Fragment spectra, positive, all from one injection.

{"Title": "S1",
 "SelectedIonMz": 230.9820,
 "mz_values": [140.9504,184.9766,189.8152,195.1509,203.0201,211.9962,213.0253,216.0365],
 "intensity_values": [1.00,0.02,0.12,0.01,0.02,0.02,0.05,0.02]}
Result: Likely inorganic or metal-containing ion. (p = 0.65). It comes off at 20.4 min. Energy setting: 35.

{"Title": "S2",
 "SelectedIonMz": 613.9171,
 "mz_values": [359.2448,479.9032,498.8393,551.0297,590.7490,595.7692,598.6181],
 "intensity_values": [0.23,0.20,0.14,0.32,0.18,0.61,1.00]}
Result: Likely inorganic or metal-containing ion. (p = 0.65) The spectrum may be mixed. It comes off at 20.9 min. Energy setting: 35.

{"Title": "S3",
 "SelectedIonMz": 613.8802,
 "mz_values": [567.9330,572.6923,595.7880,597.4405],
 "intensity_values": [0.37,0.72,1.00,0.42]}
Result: Likely inorganic or metal-containing ion. (p = 0.65). It comes off at 20.2 min. Energy setting: 35.

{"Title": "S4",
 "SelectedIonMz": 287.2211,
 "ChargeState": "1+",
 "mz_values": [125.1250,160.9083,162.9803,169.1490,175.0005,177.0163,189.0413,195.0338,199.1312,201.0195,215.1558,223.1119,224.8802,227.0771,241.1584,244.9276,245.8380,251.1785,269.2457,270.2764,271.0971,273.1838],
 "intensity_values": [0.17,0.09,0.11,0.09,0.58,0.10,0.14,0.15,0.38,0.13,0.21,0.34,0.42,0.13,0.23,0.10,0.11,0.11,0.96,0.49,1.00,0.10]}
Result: Tentative composition C16H31O4+. A better scan would help confirm this. Much of the strong signal is not assigned to this ion. It comes off at 20.8 min. Energy setting: 35.

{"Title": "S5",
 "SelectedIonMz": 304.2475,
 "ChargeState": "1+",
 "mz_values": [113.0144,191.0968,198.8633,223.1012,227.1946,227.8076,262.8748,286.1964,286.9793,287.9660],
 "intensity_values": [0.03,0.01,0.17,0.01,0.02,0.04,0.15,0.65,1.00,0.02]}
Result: Tentative composition C16H34NO4+. Another ion of the same compound would help confirm this. Much of the strong signal is not assigned to this ion. It comes off at 20.7 min. Energy setting: 35.

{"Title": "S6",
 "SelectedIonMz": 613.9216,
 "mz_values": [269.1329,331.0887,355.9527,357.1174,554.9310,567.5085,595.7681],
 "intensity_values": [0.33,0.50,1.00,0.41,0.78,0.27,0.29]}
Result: Likely inorganic or metal-containing ion. (p = 0.65) The spectrum may be mixed. It comes off at 16.3 min. Energy setting: 35.

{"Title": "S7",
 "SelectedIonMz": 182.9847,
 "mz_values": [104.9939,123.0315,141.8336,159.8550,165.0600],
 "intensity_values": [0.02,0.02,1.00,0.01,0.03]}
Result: Likely inorganic or metal-containing ion. (p = 0.65). It comes off at 15.8 min. Energy setting: 35.

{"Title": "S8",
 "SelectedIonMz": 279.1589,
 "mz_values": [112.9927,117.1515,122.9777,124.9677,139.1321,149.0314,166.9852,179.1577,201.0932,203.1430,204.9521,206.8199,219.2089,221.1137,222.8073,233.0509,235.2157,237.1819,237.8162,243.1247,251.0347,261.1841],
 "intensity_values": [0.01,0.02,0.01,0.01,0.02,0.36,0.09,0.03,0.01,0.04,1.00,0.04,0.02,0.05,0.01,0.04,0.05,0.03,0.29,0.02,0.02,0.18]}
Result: Tentative composition C16H23O4+. Much of the strong signal is not assigned to this ion. It comes off at 17.8 min. Energy setting: 35.

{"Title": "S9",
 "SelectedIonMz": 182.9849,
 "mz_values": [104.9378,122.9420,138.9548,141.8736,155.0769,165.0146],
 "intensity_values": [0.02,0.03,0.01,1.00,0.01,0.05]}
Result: Likely inorganic or metal-containing ion. (p = 0.65) The spectrum may be mixed. It comes off at 20.5 min. Energy setting: 35.

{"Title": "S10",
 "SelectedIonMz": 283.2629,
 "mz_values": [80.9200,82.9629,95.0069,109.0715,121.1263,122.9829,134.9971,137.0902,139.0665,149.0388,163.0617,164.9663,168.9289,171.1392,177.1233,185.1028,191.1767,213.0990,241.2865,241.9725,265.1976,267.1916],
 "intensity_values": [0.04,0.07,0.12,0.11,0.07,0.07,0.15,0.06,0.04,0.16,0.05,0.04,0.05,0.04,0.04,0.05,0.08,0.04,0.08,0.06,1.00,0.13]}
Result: Tentative composition C18H35O2+. Another ion of the same compound would help confirm this. Much of the strong signal is not assigned to this ion. It comes off at 15.8 min. Energy setting: 35.

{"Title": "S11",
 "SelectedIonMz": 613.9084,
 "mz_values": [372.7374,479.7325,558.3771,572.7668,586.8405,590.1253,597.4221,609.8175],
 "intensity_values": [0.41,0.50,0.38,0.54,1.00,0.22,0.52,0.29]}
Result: Likely inorganic or metal-containing ion. (p = 0.65) The spectrum may be mixed. It comes off at 17.0 min. Energy setting: 35.

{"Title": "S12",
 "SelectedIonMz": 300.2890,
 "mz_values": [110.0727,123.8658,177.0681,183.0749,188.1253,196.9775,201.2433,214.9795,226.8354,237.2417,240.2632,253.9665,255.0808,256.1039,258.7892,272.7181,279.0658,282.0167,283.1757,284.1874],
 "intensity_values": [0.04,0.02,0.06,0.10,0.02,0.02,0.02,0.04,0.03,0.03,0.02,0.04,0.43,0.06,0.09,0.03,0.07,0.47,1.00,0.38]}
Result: Tentative composition C18H38NO2+. Much of the strong signal is not assigned to this ion. The spectrum may be mixed. It comes off at 19.6 min. Energy setting: 35.

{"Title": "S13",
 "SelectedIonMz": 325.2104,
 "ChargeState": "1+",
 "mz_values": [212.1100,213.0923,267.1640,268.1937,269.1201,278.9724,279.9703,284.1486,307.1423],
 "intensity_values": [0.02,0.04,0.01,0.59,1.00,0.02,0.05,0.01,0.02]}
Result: Tentative composition C20H26N3O+. What was isolated is the M+1 isotope of that ion. It comes off at 18.5 min. Energy setting: 35.

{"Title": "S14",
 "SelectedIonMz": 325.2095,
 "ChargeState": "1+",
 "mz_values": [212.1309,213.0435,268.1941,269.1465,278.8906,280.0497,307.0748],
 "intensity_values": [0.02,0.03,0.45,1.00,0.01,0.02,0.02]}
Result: Tentative composition C20H26N3O+. What was isolated is the M+1 isotope of that ion. It comes off at 17.2 min. Energy setting: 35.

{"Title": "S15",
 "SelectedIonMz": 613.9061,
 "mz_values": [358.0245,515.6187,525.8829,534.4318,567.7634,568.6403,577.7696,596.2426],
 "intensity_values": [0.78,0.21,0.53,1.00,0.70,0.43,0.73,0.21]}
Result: Likely inorganic or metal-containing ion. (p = 0.65). It comes off at 18.3 min. Energy setting: 35.

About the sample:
Mass spectrometer: LTQ-FT (Thermo Fisher Scientific)
Sample: blank injection
Project: LC-MS analysis of parsley
